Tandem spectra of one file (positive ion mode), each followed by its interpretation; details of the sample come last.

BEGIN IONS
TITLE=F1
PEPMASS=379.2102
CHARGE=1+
110.0713 6 C5H8N3+
112.0869 4 C5H10N3+
120.0808 20 C8H10N+
129.1021 7 C6H13N2O+
133.0607 6 C4H9N2O3+
140.0818 3 C6H10N3O+
155.0815 3 C7H11N2O2+
156.0768 9 C6H10N3O2+
157.1084 8 C6H13N4O+
166.0532 49 C11H6N2+•
167.0571 4
168.0490 3
169.1083 3 C7H13N4O+
180.1019 3 C10H14NO2+
185.1648 17 C10H21N2O+
186.1684 3
197.1033 7 C8H13N4O2+
203.1210 5
213.1599 4 C11H21N2O2+
214.1299 4 C8H16N5O2+
215.1139 9 C8H15N4O3+
219.1492 32 C13H19N2O+
232.1403 30 C8H18N5O3+
247.1438 4 C14H19N2O2+
265.1218 3
279.1373 7
362.1822 22 C17H24N5O4+ loss of NH3
379.2090 100 C17H27N6O4+ precursor
END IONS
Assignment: [M+H]+ of C17H26N6O4; a weak lead is Arg-Gly-Phe, NC(N)=NCCCC(N)C(=O)NCC(=O)NC(Cc1ccccc1)C(=O)O or something close to it. Estimated probability 0.52. Retention time: 0.6 min.
Possible structures for C17H26N6O4 [M+H]+ (probability): 0.16 Arg-Gly-Phe, NC(N)=NCCCC(N)C(=O)NCC(=O)NC(Cc1ccccc1)C(=O)O; 0.84 none of these

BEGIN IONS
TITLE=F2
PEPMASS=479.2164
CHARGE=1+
120.0808 8 C8H10N+
129.1021 39 C6H13N2O+
136.0758 6 C8H10NO+
138.0548 13 C7H8NO2+
148.0604 6 C5H10NO4+
166.0532 100 C5H12NO3S+
166.0860 7 C9H12NO2+
169.1334 7 C9H17N2O+
173.0921 6 C7H13N2O3+
186.1236 5 C8H16N3O2+
187.1077 43 C8H15N2O3+
201.0867 6 C8H13N2O4+
201.1233 16 C9H17N2O3+
204.0865 6 C8H14NO5+
215.1026 63 C9H15N2O4+
223.1080 5 C11H15N2O3+
233.1317 55
240.1341 21 C11H18N3O3+
245.1132 41 C10H17N2O5+
249.0899 5
261.1269 18
265.1215 86
266.1249 6
267.1006 19
279.1356 9
314.1700 7
332.1637 14 C14H26N3O4S+
333.1877 5
END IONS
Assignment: Ion formula probably C19H35N4O8S+. Estimated probability 0.64. Retention time: 0.6 min.
Possible structures for C19H34N4O8S [M+H]+ (probability): 0.11 CC(C)C(NC(=O)C(CCS(C)=O)NC(=O)C(NC(=O)C(N)CC(=O)O)C(C)C)C(=O)O (in silico); 0.89 none of these

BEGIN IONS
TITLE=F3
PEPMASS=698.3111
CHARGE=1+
112.0504 1 C4H6N3O+
129.1022 2 C6H13N2O+
136.0758 1
138.0549 1 C7H8NO2+
180.0881 3 C7H10N5O+
187.1077 9 C8H15N2O3+
215.1386 1
225.0873 1
231.0976 1
255.1091 2
284.1238 1
302.1350 2
369.1890 1
380.1554 1
397.1836 6
415.1933 6
416.1985 1
440.2248 6
458.2357 3
495.1833 3
512.2097 31
513.2127 4
530.2224 1
626.2465 1
627.2759 3
628.2800 1
680.3006 1
698.3104 100 C31H45N7NaO10+ precursor
END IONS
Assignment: Ion formula probably C31H45N7NaO10+. Estimated probability 0.59. Retention time: 0.6 min.

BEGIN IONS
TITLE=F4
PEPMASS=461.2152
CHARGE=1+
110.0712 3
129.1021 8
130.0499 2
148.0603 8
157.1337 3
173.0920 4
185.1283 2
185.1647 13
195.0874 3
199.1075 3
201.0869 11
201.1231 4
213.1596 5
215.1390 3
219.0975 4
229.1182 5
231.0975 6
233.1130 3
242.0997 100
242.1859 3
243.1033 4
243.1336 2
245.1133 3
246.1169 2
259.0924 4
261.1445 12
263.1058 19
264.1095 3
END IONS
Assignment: No annotation. Retention time: 0.6 min.

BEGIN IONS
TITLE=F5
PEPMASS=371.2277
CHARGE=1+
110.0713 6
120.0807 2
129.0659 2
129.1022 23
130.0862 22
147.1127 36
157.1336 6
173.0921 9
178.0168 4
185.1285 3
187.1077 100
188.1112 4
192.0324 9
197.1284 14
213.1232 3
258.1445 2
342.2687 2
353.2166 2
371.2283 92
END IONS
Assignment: Formula candidates: C17H31N4O5+, score 0.53. Top candidate: [M+H]+ of C17H30N4O5. Under C17H31N4O5+: main product ions: 197.1284 C10H17N2O2+, 187.1077 C8H15N2O3+, 173.0921 C7H13N2O3+, 157.1336 C8H17N2O+, 147.1127 C6H15N2O2+, 130.0862 C6H12NO2+, 129.1022 C6H13N2O+, 110.0713 C5H8N3+. Retention time: 0.6 min.

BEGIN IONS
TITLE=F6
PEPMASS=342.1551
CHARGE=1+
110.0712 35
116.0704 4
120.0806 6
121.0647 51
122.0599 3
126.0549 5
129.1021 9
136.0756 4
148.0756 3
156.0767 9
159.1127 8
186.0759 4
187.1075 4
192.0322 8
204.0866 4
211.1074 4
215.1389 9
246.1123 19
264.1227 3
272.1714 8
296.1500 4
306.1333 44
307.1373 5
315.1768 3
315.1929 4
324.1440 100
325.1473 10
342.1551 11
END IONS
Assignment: Formula candidates: C17H20N5O3+, score 0.13. Losses from the precursor: H2O to 324.1440, 2 H2O to 306.1333. Fragments with one fitting formula: 156.0767 C6H10N3O2+, 120.0806 C8H10N+, 110.0712 C5H8N3+. Retention time: 0.7 min.

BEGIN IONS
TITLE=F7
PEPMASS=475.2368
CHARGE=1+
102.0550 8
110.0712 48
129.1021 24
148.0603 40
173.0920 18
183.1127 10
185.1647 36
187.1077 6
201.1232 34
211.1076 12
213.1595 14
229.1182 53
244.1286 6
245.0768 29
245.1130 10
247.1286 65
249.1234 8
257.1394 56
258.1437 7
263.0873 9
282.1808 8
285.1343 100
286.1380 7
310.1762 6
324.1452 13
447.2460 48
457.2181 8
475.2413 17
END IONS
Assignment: Fragments with one fitting formula: 173.0920 C7H13N2O3+, 110.0712 C5H8N3+, 102.0550 C4H8NO2+. Retention time: 0.7 min.

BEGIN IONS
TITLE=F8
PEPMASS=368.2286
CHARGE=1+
110.0712 75 C5H8N3+
111.0745 2
120.0807 16 C8H10N+
129.1021 7 C6H13N2O+
136.0616 3
136.0756 2
138.0661 9 C6H8N3O+
156.0767 7 C6H10N3O2+
162.0912 3
178.1338 8 C10H16N3+
206.1288 4 C11H16N3O+
207.1127 95 C11H15N2O2+
208.1162 9
209.1395 15 C10H17N4O+
223.1552 86 C11H19N4O+
224.1588 5
231.1702 9 C11H23N2O3+
235.1076 19 C12H15N2O3+
237.1344 12 C11H17N4O2+
251.1501 100 C12H19N4O2+
252.1540 7
269.1606 8 C12H21N4O3+ loss of C5H9NO
281.1132 3
332.2076 9 C17H26N5O2+ loss of 2 H2O
341.2658 8
350.2186 3
368.2290 20 C17H30N5O4+ precursor
END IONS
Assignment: [M+H]+ of C17H29N5O4; a weak lead is CC(C)CC(N)C(=O)NC(Cc1cnc[nH]1)C(=O)NC(C(=O)O)C(C)C or something close to it. Estimated probability 0.50. Retention time: 0.7 min.

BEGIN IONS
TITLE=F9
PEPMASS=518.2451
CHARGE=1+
127.0501 5 C5H7N2O2+
129.1021 23 C6H13N2O+
134.0446 29 C4H8NO4+
145.0607 5 C5H9N2O3+
147.0763 9 C5H11N2O3+
148.0602 9 C5H10NO4+
157.1335 18 C8H17N2O+
159.0765 6 C6H11N2O3+
173.0556 21 C6H9N2O4+
185.1284 17 C9H17N2O2+
185.1647 100 C10H21N2O+
187.0711 17 C7H11N2O4+
201.0869 6 C8H13N2O4+
213.1595 44 C11H21N2O2+
240.1337 12 C11H18N3O3+
243.1336 9 C11H19N2O4+
245.1132 6 C10H17N2O5+
249.0716 8 C8H13N2O7+
258.1449 5 C11H20N3O4+
259.0926 7 C10H15N2O6+
270.1803 7 C13H24N3O3+
272.1238 7 C11H18N3O5+
286.1393 15 C12H20N3O5+
288.0822 5 C10H14N3O7+
306.0927 11 C10H16N3O8+
314.1706 6 C14H24N3O5+
405.2098 10
501.2660 7
END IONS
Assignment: Ion formula probably C21H36N5O10+. Estimated probability 0.55. Retention time: 0.7 min.

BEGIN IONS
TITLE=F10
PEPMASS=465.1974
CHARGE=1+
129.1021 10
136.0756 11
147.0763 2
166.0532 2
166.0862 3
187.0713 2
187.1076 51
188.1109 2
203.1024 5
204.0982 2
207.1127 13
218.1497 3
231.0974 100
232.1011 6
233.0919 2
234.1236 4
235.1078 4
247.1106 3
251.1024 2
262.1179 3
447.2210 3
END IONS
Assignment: Formula candidates: C21H29N4O8+, score 0.20. Retention time: 0.7 min.

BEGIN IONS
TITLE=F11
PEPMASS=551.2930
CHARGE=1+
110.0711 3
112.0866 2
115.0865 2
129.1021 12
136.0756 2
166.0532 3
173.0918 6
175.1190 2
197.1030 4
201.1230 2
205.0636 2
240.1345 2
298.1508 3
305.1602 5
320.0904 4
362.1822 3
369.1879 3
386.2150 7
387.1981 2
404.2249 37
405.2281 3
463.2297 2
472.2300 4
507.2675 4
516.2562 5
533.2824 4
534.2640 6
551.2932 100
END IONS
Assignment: Formula candidates: C22H38F3N8O5+, score 0.28; C24H47N4O6S2+, score 0.19. Losses from the precursor: H2O to 533.2824, H2O + NH3 to 516.2562. Fragments with one fitting formula: 173.0918 C7H13N2O3+, 115.0865 C5H11N2O+, 110.0711 C5H8N3+. Retention time: 0.7 min.

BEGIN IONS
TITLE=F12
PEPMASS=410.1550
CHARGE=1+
102.0550 5 C4H8NO2+
116.0342 7 C4H6NO3+
120.0807 92 C8H10N+
121.0839 4
129.1022 9 C6H13N2O+
134.0447 65 C4H8NO4+
136.0756 10 C8H10NO+
148.0605 3
186.0912 15 C12H12NO+
191.1175 4
204.1014 3
217.0971 3
231.1127 100 C13H15N2O2+
232.1163 7
235.1077 4
235.1439 3
245.0767 19 C9H13N2O6+
246.1560 6
249.1232 99 C13H17N2O3+
249.1590 6 C14H21N2O2+
250.1264 7
259.1075 14 C14H15N2O3+
263.0872 4
263.1024 4
277.1181 16 C14H17N2O4+
278.0883 4
281.1133 8 C13H17N2O5+
296.1689 3
END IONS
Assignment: [M+H]+ of C18H23N3O8; a weak lead is Glu-Phe-Asp, NC(CCC(=O)O)C(=O)NC(Cc1ccccc1)C(=O)NC(CC(=O)O)C(=O)O or something close to it. Likely class: Polypeptides. Estimated probability 0.64. Retention time: 0.8 min.
Possible structures for C18H23N3O8 [M+H]+ (probability): 0.64 Glu-Phe-Asp, NC(CCC(=O)O)C(=O)NC(Cc1ccccc1)C(=O)NC(CC(=O)O)C(=O)O; 0.36 none of these

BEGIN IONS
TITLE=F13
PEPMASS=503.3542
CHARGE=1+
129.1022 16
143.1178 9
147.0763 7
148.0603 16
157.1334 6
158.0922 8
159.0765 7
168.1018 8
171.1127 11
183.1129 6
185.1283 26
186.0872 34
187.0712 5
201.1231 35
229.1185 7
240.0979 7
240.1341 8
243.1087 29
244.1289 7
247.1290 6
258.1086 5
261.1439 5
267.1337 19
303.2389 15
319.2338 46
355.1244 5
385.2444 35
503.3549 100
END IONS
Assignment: Fragments with one fitting formula: 159.0765 C6H11N2O3+, 158.0922 C6H12N3O2+, 147.0763 C5H11N2O3+. Retention time: 0.8 min.

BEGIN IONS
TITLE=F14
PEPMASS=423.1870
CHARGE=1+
102.0549 24 C4H8NO2+
110.0713 9 C5H8N3+
120.0807 35 C8H10N+
129.1021 100 C6H13N2O+
130.0497 26 C5H8NO3+
136.0756 17 C8H10NO+
147.0763 20 C5H11N2O3+
148.0603 71 C5H10NO4+
187.1075 10 C8H15N2O3+
191.1177 8 C11H15N2O+
195.0874 13
197.1647 11 C11H21N2O+
229.1547 6 C11H21N2O3+
230.1287 65 C13H16N3O+
231.1127 78 C13H15N2O2+
235.1438 16 C13H19N2O2+
240.1342 11 C11H18N3O3+
241.1287 7
242.1862 10
248.1392 23 C13H18N3O2+
249.1597 12 C14H21N2O2+
258.1236 34 C14H16N3O2+
259.1074 11 C14H15N2O3+
276.1340 12 C14H18N3O3+
276.1665 18
279.1335 6 C14H19N2O4+
295.1287 11 C14H19N2O5+
405.1766 47 C19H25N4O6+ loss of H2O
END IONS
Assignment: Likely formula C19H26N4O7 ([M+H]+, ion C19H27N4O7+). Estimated probability 0.73. Retention time: 0.8 min.
Possible structures for C19H26N4O7 [M+H]+ (probability): 0.10 Phe-Gln-Glu, NC(=O)CCC(NC(=O)C(N)Cc1ccccc1)C(=O)NC(CCC(=O)O)C(=O)O; 0.09 Gln-Phe-Glu, NC(=O)CCC(N)C(=O)NC(Cc1ccccc1)C(=O)NC(CCC(=O)O)C(=O)O; 0.81 none of these

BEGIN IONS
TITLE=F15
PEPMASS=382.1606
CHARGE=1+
101.0709 5 C4H9N2O+
120.0807 25 C8H10N+
129.1020 4
130.0497 3
136.0756 4 C8H10NO+
148.0603 8 C5H10NO4+
176.1068 3
177.1022 4 C10H13N2O+
207.1126 55 C11H15N2O2+
208.1159 3
215.1389 8 C10H19N2O3+
221.1283 100 C12H17N2O2+
222.1318 7
235.1075 7 C12H15N2O3+
249.1231 8 C13H17N2O3+
249.1593 3
281.1129 6 C13H17N2O5+
295.1292 3
END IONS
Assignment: [M+H]+ of C17H23N3O7; a weak lead is Ser-Phe-Glu, NC(CO)C(=O)NC(Cc1ccccc1)C(=O)NC(CCC(=O)O)C(=O)O or something close to it. Estimated probability 0.64. Retention time: 0.8 min.
Possible structures for C17H23N3O7 [M+H]+ (probability): 0.64 Ser-Phe-Glu, NC(CO)C(=O)NC(Cc1ccccc1)C(=O)NC(CCC(=O)O)C(=O)O; 0.36 none of these

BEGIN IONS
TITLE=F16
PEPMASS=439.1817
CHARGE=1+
106.0498 7 C3H8NO3+
110.0712 8 C5H8N3+
120.0806 60 C8H10N+
129.1020 6 C6H13N2O+
130.0498 4 C5H8NO3+
136.0756 18 C8H10NO+
170.0444 4 C7H8NO4+
187.0711 10 C7H11N2O4+
191.1177 100 C11H15N2O+
192.0323 7
192.0765 4 C9H10N3O2+
192.1212 7
203.0660 24 C7H11N2O5+
204.0976 10 C7H14N3O4+
207.1127 11 C11H15N2O2+
209.1029 22
219.1127 33 C12H15N2O2+
221.0765 28 C7H13N2O6+
223.1550 8
230.1133 6 C9H16N3O4+
235.1082 6 C12H15N2O3+
249.1596 23 C14H21N2O2+
251.1503 13
263.1024 19 C13H15N2O4+
311.0845 5
322.1869 5
334.1400 7 C16H20N3O5+
368.1791 5
END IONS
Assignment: Likely formula C19H26N4O8 ([M+H]+, ion C19H27N4O8+). Likely class: Polypeptides. Estimated probability 0.87. Retention time: 0.8 min.

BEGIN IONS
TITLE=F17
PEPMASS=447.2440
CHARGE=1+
128.1070 10 C7H14NO+
129.1021 41 C6H13N2O+
133.0606 13 C4H9N2O3+
143.1178 11 C7H15N2O+
148.0603 63 C5H10NO4+
157.1335 11 C8H17N2O+
171.1127 11 C8H15N2O2+
173.1284 25 C8H17N2O2+
183.1127 33 C9H15N2O2+
185.1647 100 C10H21N2O+
186.1239 13 C8H16N3O2+
187.0712 24 C7H11N2O4+
199.1802 15 C11H23N2O+
201.1232 59 C9H17N2O3+
203.1389 11 C9H19N2O3+
213.1594 31 C11H21N2O2+
217.0818 34 C8H13N2O5+
219.0974 10 C8H15N2O5+
229.1182 24 C10H17N2O4+
230.1134 32 C9H16N3O4+
235.0924 40 C8H15N2O6+
245.0765 25 C9H13N2O6+
245.1130 29 C10H17N2O5+
247.1287 87 C10H19N2O5+
254.1496 10 C12H20N3O3+
261.1442 13 C11H21N2O5+
282.1808 25 C14H24N3O3+
330.1658 14 C14H24N3O6+
END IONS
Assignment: Ion formula probably C19H35N4O8+. Estimated probability 0.59. Retention time: 0.8 min.

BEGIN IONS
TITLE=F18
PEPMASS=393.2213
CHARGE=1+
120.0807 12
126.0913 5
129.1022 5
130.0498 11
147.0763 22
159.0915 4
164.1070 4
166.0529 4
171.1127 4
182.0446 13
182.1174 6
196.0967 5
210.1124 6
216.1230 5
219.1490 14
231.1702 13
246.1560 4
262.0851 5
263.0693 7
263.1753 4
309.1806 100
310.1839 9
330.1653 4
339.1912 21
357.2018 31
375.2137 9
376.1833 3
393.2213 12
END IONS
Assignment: Formula candidates: C17H33N2O8+, score 0.15. Losses from the precursor: 2 H2O to 357.2018, 3 H2O to 339.1912, C6H10O5 to 231.1702. Fragments with one fitting formula: 147.0763 C5H11N2O3+, 130.0498 C5H8NO3+, 120.0807 C8H10N+. Retention time: 0.9 min.

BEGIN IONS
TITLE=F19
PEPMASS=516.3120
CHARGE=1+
116.0705 2 C5H10NO2+
120.0806 3 C8H10N+
129.1021 7 C6H13N2O+
143.0814 2 C6H11N2O2+
161.0918 3 C6H13N2O3+
166.0863 3 C9H12NO2+
175.1186 2 C6H15N4O2+
189.0867 5 C7H13N2O4+
214.0860 9 C13H12NO2+
215.0893 3
215.1389 3 C10H19N2O3+
227.1023 3 C10H15N2O4+
239.1499 6
245.1125 2 C10H17N2O5+
247.1285 2 C10H19N2O5+
253.1654 10
254.1687 2
256.1765 6 C11H22N5O2+
270.1922 6 C12H24N5O2+
295.1107 2
301.1294 2 C14H21O7+
302.1343 4 C12H20N3O6+
352.2346 3
369.2612 3
386.2034 2 C16H28N5O6+
387.2715 4 C17H35N6O4+
499.2882 2 C22H39N6O7+ loss of NH3
516.3127 100 C22H42N7O7+ precursor
END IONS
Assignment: Likely formula C22H41N7O7 ([M+H]+, ion C22H42N7O7+). This scan alone may not settle the call. Estimated probability 0.79. Retention time: 0.9 min.

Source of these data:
Source: Streptomyces sp.
Mass spectrometer: Q Exactive
Run details: medium: ISP-2 agar; material: culture extract; extract: methanol; method: C18 reversed phase, positive mode DDA, Q Exactive; time: 14 days
Study: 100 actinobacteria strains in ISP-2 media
